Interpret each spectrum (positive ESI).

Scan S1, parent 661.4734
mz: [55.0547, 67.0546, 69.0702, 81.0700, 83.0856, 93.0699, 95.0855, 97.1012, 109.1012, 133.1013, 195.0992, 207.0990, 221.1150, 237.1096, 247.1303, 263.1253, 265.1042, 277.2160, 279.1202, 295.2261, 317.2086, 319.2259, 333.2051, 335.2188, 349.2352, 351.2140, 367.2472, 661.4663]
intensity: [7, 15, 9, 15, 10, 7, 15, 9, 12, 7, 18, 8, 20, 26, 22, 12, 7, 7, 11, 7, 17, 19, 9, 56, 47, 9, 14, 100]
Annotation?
By mass alone: 133.1013 C10H13+, 109.1012 C8H13+, 97.1012 C7H13+, 95.0855 C7H11+, 93.0699 C7H9+, 83.0856 C6H11+, 81.0700 C6H9+, 69.0702 C5H9+, 67.0546 C5H7+, 55.0547 C4H7+. Observed at 5.3 min.

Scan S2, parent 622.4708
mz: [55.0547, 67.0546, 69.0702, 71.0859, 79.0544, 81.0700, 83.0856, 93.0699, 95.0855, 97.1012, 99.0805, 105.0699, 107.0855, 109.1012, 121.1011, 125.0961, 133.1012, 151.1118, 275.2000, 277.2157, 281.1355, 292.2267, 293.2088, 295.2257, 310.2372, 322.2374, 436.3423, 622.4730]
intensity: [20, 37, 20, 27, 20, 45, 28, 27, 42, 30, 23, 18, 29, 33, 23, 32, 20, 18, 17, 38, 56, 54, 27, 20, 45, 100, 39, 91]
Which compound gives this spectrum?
By mass alone: 133.1012 C10H13+, 109.1012 C8H13+, 107.0855 C8H11+, 105.0699 C8H9+, 97.1012 C7H13+, 95.0855 C7H11+, 93.0699 C7H9+, 83.0856 C6H11+, 81.0700 C6H9+, 79.0544 C6H7+, 71.0859 C5H11+, 69.0702 C5H9+, 67.0546 C5H7+, 55.0547 C4H7+. Observed at 5.1 min.

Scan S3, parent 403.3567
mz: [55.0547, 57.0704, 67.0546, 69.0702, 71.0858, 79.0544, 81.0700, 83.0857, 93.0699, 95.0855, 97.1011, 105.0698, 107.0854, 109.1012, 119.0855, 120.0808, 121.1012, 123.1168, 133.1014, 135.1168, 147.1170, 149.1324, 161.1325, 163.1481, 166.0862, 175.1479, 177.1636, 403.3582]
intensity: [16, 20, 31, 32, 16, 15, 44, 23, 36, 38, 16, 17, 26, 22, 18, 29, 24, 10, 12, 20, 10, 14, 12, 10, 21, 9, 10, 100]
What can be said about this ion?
Formula candidates: C27H47O2+ 0.74. Assuming C27H47O2+: assigned ions: 177.1636 C13H21+, 175.1479 C13H19+, 163.1481 C12H19+, 161.1325 C12H17+, 149.1324 C11H17+, 147.1170 C11H15+, 135.1168 C10H15+, 133.1014 C10H13+, 123.1168 C9H15+, 119.0855 C9H11+, 109.1012 C8H13+, 107.0854 C8H11+, 105.0698 C8H9+, 97.1011 C7H13+, 95.0855 C7H11+, 93.0699 C7H9+, 83.0857 C6H11+, 81.0700 C6H9+, 79.0544 C6H7+, 71.0858 C5H11+, 69.0702 C5H9+, 67.0546 C5H7+, 57.0704 C4H9+, 55.0547 C4H7+. Observed at 5.3 min.

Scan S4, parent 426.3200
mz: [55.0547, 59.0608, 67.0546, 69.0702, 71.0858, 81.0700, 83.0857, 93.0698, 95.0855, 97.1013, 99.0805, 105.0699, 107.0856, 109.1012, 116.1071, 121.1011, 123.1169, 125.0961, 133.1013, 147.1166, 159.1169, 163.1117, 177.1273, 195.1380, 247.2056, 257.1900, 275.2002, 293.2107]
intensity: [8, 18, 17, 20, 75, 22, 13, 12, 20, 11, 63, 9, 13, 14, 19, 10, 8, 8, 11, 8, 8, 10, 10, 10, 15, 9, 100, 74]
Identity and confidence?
Best ion formula, uncertain: C24H44NO5+. Confidence 0.77. Observed at 5.1 min.
Peak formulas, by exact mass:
- 293.2107 = C18H29O3+
- 247.2056 = C17H27O+
- 195.1380 = C12H19O2+
- 177.1273 = C12H17O+
- 163.1117 = C11H15O+
- 159.1169 = C12H15+
- 147.1166 = C11H15+
- 133.1013 = C10H13+
- 125.0961 = C8H13O+
- 123.1169 = C9H15+
- 116.1071 = C6H14NO+
- 109.1012 = C8H13+
- 107.0856 = C8H11+
- 105.0699 = C8H9+
- 99.0805 = C6H11O+
- 97.1013 = C7H13+
- 95.0855 = C7H11+
- 93.0698 = C7H9+
- 83.0857 = C6H11+
- 81.0700 = C6H9+
- 71.0858 = C5H11+
- 69.0702 = C5H9+
- 67.0546 = C5H7+
- 55.0547 = C4H7+

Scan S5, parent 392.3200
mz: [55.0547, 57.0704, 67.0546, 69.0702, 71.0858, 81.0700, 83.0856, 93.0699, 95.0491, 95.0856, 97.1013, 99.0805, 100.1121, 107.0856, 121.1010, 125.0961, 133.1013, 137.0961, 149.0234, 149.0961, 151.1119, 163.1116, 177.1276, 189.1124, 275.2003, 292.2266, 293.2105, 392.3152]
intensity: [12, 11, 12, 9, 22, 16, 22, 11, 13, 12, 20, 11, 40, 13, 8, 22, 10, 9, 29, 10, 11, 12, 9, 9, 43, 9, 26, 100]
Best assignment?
By mass alone: 151.1119 C10H15O+, 133.1013 C10H13+, 107.0856 C8H11+, 100.1121 C6H14N+, 97.1013 C7H13+, 95.0856 C7H11+, 93.0699 C7H9+, 83.0856 C6H11+, 81.0700 C6H9+, 71.0858 C5H11+, 69.0702 C5H9+, 67.0546 C5H7+, 57.0704 C4H9+, 55.0547 C4H7+. Observed at 5.2 min.

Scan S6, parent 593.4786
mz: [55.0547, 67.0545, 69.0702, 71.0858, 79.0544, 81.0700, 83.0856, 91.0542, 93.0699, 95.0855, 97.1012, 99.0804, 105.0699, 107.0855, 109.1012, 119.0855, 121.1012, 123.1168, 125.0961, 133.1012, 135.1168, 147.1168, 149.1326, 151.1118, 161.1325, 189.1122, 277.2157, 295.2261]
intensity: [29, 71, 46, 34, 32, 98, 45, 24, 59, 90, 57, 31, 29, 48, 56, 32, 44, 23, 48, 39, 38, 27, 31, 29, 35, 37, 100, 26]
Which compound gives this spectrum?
By mass alone: 161.1325 C12H17+, 149.1326 C11H17+, 147.1168 C11H15+, 135.1168 C10H15+, 133.1012 C10H13+, 123.1168 C9H15+, 119.0855 C9H11+, 109.1012 C8H13+, 107.0855 C8H11+, 105.0699 C8H9+, 97.1012 C7H13+, 95.0855 C7H11+, 93.0699 C7H9+, 91.0542 C7H7+, 83.0856 C6H11+, 81.0700 C6H9+, 79.0544 C6H7+, 71.0858 C5H11+, 69.0702 C5H9+, 67.0545 C5H7+, 55.0547 C4H7+. Formula candidates: C36H65O6+ 0.45. Observed at 5.2 min.

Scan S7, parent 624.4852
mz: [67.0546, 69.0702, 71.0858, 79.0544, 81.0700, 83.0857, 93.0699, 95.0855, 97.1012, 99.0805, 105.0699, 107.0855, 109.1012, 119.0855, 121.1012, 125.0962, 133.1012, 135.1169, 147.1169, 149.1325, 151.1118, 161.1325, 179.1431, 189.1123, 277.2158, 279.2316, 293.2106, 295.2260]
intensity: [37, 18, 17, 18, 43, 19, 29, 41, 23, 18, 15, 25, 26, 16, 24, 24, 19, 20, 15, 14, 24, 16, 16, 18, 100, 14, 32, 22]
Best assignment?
Best ion formula, uncertain: C36H66NO7+. Confidence 0.61. Observed at 5.3 min.
Peak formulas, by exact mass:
- 295.2260 = C18H31O3+
- 293.2106 = C18H29O3+
- 279.2316 = C18H31O2+
- 277.2158 = C18H29O2+
- 189.1123 = C9H17O4+
- 179.1431 = C12H19O+
- 161.1325 = C12H17+
- 151.1118 = C10H15O+
- 149.1325 = C11H17+
- 147.1169 = C11H15+
- 135.1169 = C10H15+
- 133.1012 = C10H13+
- 125.0962 = C8H13O+
- 119.0855 = C9H11+
- 109.1012 = C8H13+
- 107.0855 = C8H11+
- 105.0699 = C8H9+
- 99.0805 = C6H11O+
- 97.1012 = C7H13+
- 95.0855 = C7H11+
- 93.0699 = C7H9+
- 83.0857 = C6H11+
- 81.0700 = C6H9+
- 79.0544 = C6H7+
- 71.0858 = C5H11+
- 69.0702 = C5H9+
- 67.0546 = C5H7+

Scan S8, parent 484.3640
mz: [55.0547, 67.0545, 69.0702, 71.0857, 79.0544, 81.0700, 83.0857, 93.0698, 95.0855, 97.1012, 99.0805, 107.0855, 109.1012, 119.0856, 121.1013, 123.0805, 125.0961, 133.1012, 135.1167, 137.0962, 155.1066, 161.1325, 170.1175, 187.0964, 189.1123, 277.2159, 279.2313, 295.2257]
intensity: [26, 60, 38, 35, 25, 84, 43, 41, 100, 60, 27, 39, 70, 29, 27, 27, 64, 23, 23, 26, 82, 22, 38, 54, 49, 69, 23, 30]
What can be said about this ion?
Best ion formula, uncertain: C27H50NO6+. Confidence 0.58. Observed at 5.1 min.
Peak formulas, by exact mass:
- 295.2257 = C18H31O3+
- 279.2313 = C18H31O2+
- 277.2159 = C18H29O2+
- 189.1123 = C9H17O4+
- 187.0964 = C9H15O4+
- 170.1175 = C9H16NO2+
- 161.1325 = C12H17+
- 155.1066 = C9H15O2+
- 137.0962 = C9H13O+
- 135.1167 = C10H15+
- 133.1012 = C10H13+
- 125.0961 = C8H13O+
- 123.0805 = C8H11O+
- 119.0856 = C9H11+
- 109.1012 = C8H13+
- 107.0855 = C8H11+
- 99.0805 = C6H11O+
- 97.1012 = C7H13+
- 95.0855 = C7H11+
- 93.0698 = C7H9+
- 83.0857 = C6H11+
- 81.0700 = C6H9+
- 79.0544 = C6H7+
- 71.0857 = C5H11+
- 69.0702 = C5H9+
- 67.0545 = C5H7+
- 55.0547 = C4H7+

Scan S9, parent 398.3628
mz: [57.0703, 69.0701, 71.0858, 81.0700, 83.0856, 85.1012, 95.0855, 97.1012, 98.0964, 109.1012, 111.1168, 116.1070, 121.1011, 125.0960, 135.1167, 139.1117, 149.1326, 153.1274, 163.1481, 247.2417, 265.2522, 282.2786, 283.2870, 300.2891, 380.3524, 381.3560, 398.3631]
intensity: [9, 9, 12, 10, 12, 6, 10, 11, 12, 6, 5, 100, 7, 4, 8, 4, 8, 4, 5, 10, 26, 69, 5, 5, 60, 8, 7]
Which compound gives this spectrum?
Tentatively the lipid Cer 24:1;O2 (C24H47NO3, [M+H]+). Confidence 0.51. Observed at 5.1 min.
Peak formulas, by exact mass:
- 398.3631 = C24H48NO3+ (precursor)
- 380.3524 = C24H46NO2+ (loss of H2O)
- 300.2891 = C18H38NO2+ (loss of C6H10O)
- 282.2786 = C18H36NO+
- 265.2522 = C18H33O+
- 163.1481 = C12H19+
- 153.1274 = C10H17O+
- 149.1326 = C11H17+
- 139.1117 = C9H15O+
- 135.1167 = C10H15+
- 125.0960 = C8H13O+
- 116.1070 = C6H14NO+
- 111.1168 = C8H15+
- 109.1012 = C8H13+
- 98.0964 = C6H12N+
- 97.1012 = C7H13+
- 95.0855 = C7H11+
- 85.1012 = C6H13+
- 83.0856 = C6H11+
- 81.0700 = C6H9+
- 71.0858 = C5H11+
- 69.0701 = C5H9+
- 57.0703 = C4H9+

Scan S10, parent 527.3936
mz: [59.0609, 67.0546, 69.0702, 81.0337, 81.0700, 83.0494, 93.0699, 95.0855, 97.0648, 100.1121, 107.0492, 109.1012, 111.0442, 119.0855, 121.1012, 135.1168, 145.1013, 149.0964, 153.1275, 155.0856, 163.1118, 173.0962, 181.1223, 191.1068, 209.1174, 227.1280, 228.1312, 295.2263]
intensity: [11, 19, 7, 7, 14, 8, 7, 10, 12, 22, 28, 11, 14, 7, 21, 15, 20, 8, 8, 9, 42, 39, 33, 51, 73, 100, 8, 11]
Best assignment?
By mass alone: 155.0856 C12H11+, 153.1275 C10H17O+, 149.0964 C10H13O+, 145.1013 C11H13+, 135.1168 C10H15+, 119.0855 C9H11+, 111.0442 C6H7O2+, 109.1012 C8H13+, 100.1121 C6H14N+, 95.0855 C7H11+, 93.0699 C7H9+, 83.0494 C5H7O+, 81.0700 C6H9+, 81.0337 C5H5O+, 69.0702 C5H9+, 67.0546 C5H7+, 59.0609 C2H7N2+. Observed at 5.3 min.

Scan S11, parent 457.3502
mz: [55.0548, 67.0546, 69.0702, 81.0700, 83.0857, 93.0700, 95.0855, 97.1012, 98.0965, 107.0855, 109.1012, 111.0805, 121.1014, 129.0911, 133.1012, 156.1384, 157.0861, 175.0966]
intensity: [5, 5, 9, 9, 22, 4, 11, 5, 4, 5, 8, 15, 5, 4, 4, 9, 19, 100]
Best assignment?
By mass alone: 157.0861 C8H13O3+, 109.1012 C8H13+, 107.0855 C8H11+, 95.0855 C7H11+, 83.0857 C6H11+, 81.0700 C6H9+, 69.0702 C5H9+, 55.0548 C4H7+. Formula candidates: C26H49O6+ 0.23. Observed at 5.3 min.

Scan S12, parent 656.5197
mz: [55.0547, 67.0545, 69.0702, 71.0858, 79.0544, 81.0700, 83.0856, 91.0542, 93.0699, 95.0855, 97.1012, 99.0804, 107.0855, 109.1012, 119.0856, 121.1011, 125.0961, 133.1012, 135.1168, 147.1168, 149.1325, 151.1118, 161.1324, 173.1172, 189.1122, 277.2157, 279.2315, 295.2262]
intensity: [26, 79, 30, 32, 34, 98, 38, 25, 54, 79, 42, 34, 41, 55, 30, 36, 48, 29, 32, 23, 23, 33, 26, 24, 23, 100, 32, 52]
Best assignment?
By mass alone: 161.1324 C12H17+, 149.1325 C11H17+, 147.1168 C11H15+, 135.1168 C10H15+, 133.1012 C10H13+, 119.0856 C9H11+, 109.1012 C8H13+, 107.0855 C8H11+, 97.1012 C7H13+, 95.0855 C7H11+, 93.0699 C7H9+, 91.0542 C7H7+, 83.0856 C6H11+, 81.0700 C6H9+, 79.0544 C6H7+, 71.0858 C5H11+, 69.0702 C5H9+, 67.0545 C5H7+, 55.0547 C4H7+. Formula candidates: C36H70N3O7+ 0.29. Observed at 5.3 min.

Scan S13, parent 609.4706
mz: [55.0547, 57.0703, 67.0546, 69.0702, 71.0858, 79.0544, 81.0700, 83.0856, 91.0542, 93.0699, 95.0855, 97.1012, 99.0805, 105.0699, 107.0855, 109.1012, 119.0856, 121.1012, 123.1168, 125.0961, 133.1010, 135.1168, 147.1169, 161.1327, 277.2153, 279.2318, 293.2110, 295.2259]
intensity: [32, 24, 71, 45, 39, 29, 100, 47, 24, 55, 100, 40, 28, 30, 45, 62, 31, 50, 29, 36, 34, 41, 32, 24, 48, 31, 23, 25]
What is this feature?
Best ion formula, uncertain: C36H65O7+. This ion alone may not settle the call. Confidence 0.84. Observed at 5.2 min.
Peak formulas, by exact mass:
- 295.2259 = C18H31O3+
- 293.2110 = C18H29O3+
- 279.2318 = C18H31O2+
- 277.2153 = C18H29O2+
- 161.1327 = C12H17+
- 147.1169 = C11H15+
- 135.1168 = C10H15+
- 133.1010 = C10H13+
- 125.0961 = C8H13O+
- 123.1168 = C9H15+
- 119.0856 = C9H11+
- 109.1012 = C8H13+
- 107.0855 = C8H11+
- 105.0699 = C8H9+
- 99.0805 = C6H11O+
- 97.1012 = C7H13+
- 95.0855 = C7H11+
- 93.0699 = C7H9+
- 91.0542 = C7H7+
- 83.0856 = C6H11+
- 81.0700 = C6H9+
- 79.0544 = C6H7+
- 71.0858 = C5H11+
- 69.0702 = C5H9+
- 67.0546 = C5H7+
- 57.0703 = C4H9+
- 55.0547 = C4H7+

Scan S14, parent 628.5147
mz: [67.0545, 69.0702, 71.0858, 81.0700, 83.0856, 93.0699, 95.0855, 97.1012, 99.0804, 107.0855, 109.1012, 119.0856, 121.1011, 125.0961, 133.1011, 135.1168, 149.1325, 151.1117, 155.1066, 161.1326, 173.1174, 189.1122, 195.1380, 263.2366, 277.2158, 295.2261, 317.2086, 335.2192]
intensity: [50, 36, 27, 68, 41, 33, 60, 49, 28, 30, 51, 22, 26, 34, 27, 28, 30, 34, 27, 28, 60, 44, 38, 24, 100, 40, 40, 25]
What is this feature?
Formula candidates: C36H70NO7+ 0.82. Assuming C36H70NO7+: assigned ions: 295.2261 C18H31O3+, 277.2158 C18H29O2+, 263.2366 C18H31O+, 195.1380 C12H19O2+, 189.1122 C9H17O4+, 173.1174 C9H17O3+, 161.1326 C12H17+, 155.1066 C9H15O2+, 151.1117 C10H15O+, 149.1325 C11H17+, 135.1168 C10H15+, 133.1011 C10H13+, 125.0961 C8H13O+, 119.0856 C9H11+, 109.1012 C8H13+, 107.0855 C8H11+, 99.0804 C6H11O+, 97.1012 C7H13+, 95.0855 C7H11+, 93.0699 C7H9+, 83.0856 C6H11+, 81.0700 C6H9+, 71.0858 C5H11+, 69.0702 C5H9+, 67.0545 C5H7+. Observed at 5.3 min.

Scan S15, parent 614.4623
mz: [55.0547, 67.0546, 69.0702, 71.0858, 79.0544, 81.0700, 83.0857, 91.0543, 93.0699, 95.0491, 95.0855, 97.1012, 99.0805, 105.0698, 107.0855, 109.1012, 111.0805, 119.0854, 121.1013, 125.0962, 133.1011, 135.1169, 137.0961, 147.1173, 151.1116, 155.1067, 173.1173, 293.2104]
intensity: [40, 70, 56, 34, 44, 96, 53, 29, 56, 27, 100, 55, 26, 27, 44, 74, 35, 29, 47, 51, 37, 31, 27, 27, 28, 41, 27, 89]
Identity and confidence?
Best ion formula, uncertain: C34H64NO8+. Confidence 0.82. Observed at 5.2 min.
Peak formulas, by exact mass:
- 293.2104 = C18H29O3+
- 173.1173 = C9H17O3+
- 155.1067 = C9H15O2+
- 151.1116 = C10H15O+
- 147.1173 = C11H15+
- 137.0961 = C9H13O+
- 135.1169 = C10H15+
- 133.1011 = C10H13+
- 125.0962 = C8H13O+
- 119.0854 = C9H11+
- 111.0805 = C7H11O+
- 109.1012 = C8H13+
- 107.0855 = C8H11+
- 105.0698 = C8H9+
- 99.0805 = C6H11O+
- 97.1012 = C7H13+
- 95.0855 = C7H11+
- 95.0491 = C6H7O+
- 93.0699 = C7H9+
- 91.0543 = C7H7+
- 83.0857 = C6H11+
- 81.0700 = C6H9+
- 79.0544 = C6H7+
- 71.0858 = C5H11+
- 69.0702 = C5H9+
- 67.0546 = C5H7+
- 55.0547 = C4H7+

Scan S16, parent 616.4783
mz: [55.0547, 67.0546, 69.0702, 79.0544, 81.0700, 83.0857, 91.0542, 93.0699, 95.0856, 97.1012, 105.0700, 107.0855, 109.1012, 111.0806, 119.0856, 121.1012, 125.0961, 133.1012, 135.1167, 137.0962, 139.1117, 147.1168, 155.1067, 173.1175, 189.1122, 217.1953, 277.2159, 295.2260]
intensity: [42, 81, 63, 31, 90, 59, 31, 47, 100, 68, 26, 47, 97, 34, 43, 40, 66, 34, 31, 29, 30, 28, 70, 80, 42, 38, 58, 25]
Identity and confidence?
Formula candidates: C34H66NO8+ 0.74. Assuming C34H66NO8+: assigned ions: 295.2260 C18H31O3+, 277.2159 C18H29O2+, 217.1953 C16H25+, 189.1122 C9H17O4+, 173.1175 C9H17O3+, 155.1067 C9H15O2+, 147.1168 C11H15+, 139.1117 C9H15O+, 137.0962 C9H13O+, 135.1167 C10H15+, 133.1012 C10H13+, 125.0961 C8H13O+, 119.0856 C9H11+, 111.0806 C7H11O+, 109.1012 C8H13+, 107.0855 C8H11+, 105.0700 C8H9+, 97.1012 C7H13+, 95.0856 C7H11+, 93.0699 C7H9+, 91.0542 C7H7+, 83.0857 C6H11+, 81.0700 C6H9+, 79.0544 C6H7+, 69.0702 C5H9+, 67.0546 C5H7+, 55.0547 C4H7+. Observed at 5.2 min.

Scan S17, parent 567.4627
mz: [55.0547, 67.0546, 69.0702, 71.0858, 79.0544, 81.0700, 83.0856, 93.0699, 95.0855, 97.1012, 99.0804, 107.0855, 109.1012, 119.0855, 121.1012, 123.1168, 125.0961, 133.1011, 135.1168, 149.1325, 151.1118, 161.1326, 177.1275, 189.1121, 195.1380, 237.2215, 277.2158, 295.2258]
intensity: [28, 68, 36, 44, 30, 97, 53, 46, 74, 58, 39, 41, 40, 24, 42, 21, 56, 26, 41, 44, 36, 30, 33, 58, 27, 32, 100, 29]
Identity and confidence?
Formula candidates: C34H63O6+ 0.58. Assuming C34H63O6+: peaks explained: 295.2258 C18H31O3+, 277.2158 C18H29O2+, 237.2215 C16H29O+, 195.1380 C12H19O2+, 189.1121 C9H17O4+, 177.1275 C12H17O+, 161.1326 C12H17+, 151.1118 C10H15O+, 149.1325 C11H17+, 135.1168 C10H15+, 133.1011 C10H13+, 125.0961 C8H13O+, 123.1168 C9H15+, 119.0855 C9H11+, 109.1012 C8H13+, 107.0855 C8H11+, 99.0804 C6H11O+, 97.1012 C7H13+, 95.0855 C7H11+, 93.0699 C7H9+, 83.0856 C6H11+, 81.0700 C6H9+, 79.0544 C6H7+, 71.0858 C5H11+, 69.0702 C5H9+, 67.0546 C5H7+, 55.0547 C4H7+. Observed at 5.1 min.

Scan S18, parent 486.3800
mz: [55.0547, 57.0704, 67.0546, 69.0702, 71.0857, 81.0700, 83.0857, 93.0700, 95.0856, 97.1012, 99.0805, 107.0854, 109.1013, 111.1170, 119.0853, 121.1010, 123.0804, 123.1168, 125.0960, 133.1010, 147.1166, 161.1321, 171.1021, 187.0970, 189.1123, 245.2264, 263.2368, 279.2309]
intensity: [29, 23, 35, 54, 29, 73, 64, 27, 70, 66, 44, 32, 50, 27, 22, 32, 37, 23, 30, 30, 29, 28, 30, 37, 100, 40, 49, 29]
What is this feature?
Best ion formula, uncertain: C27H52NO6+. Confidence 0.59. Observed at 5.3 min.
Peak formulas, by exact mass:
- 279.2309 = C18H31O2+
- 263.2368 = C18H31O+
- 245.2264 = C18H29+
- 189.1123 = C9H17O4+
- 187.0970 = C9H15O4+
- 171.1021 = C9H15O3+
- 161.1321 = C12H17+
- 147.1166 = C11H15+
- 133.1010 = C10H13+
- 125.0960 = C8H13O+
- 123.1168 = C9H15+
- 123.0804 = C8H11O+
- 119.0853 = C9H11+
- 111.1170 = C8H15+
- 109.1013 = C8H13+
- 107.0854 = C8H11+
- 99.0805 = C6H11O+
- 97.1012 = C7H13+
- 95.0856 = C7H11+
- 93.0700 = C7H9+
- 83.0857 = C6H11+
- 81.0700 = C6H9+
- 71.0857 = C5H11+
- 69.0702 = C5H9+
- 67.0546 = C5H7+
- 57.0704 = C4H9+
- 55.0547 = C4H7+

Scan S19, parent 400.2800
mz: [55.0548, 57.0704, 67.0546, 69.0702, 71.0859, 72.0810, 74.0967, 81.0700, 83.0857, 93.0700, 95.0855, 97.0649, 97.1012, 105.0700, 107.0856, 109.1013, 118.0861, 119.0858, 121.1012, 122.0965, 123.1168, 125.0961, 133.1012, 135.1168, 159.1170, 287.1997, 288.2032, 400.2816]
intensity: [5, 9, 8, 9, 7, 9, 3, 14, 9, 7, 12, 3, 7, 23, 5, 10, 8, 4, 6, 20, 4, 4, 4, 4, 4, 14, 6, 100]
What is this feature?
By mass alone: 159.1170 C12H15+, 135.1168 C10H15+, 133.1012 C10H13+, 123.1168 C9H15+, 122.0965 C8H12N+, 119.0858 C9H11+, 118.0861 C5H12NO2+, 109.1013 C8H13+, 107.0856 C8H11+, 105.0700 C8H9+, 97.1012 C7H13+, 95.0855 C7H11+, 93.0700 C7H9+, 83.0857 C6H11+, 81.0700 C6H9+, 74.0967 C4H12N+, 72.0810 C4H10N+, 71.0859 C5H11+, 69.0702 C5H9+, 67.0546 C5H7+, 57.0704 C4H9+, 55.0548 C4H7+. Formula candidates: C20H38N3O5+ 0.41. Observed at 5.3 min.

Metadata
Source given for the study: environmental samples
Mass spectrometer: Q Exactive
Preparation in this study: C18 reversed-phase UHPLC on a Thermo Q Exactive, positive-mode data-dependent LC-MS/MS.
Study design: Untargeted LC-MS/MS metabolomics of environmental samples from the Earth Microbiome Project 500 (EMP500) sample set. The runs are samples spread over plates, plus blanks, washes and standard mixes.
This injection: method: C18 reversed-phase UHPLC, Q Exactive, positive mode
Title: EMP 500 Metabolomics
